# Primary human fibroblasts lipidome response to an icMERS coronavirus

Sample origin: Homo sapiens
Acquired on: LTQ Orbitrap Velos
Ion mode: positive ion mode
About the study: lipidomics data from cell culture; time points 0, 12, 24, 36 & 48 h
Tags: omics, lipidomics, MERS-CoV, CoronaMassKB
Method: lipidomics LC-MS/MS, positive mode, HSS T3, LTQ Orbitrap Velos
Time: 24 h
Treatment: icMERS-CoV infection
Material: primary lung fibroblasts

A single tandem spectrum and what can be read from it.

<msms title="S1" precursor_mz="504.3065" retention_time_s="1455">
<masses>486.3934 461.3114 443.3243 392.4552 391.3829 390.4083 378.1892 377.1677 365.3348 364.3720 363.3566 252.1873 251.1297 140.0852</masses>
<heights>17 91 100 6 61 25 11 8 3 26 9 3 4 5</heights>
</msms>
Ion formula C23H48NNaO7P+; adduct and structure open. A better scan would help confirm this. Much of the strong signal is not assigned to this ion.
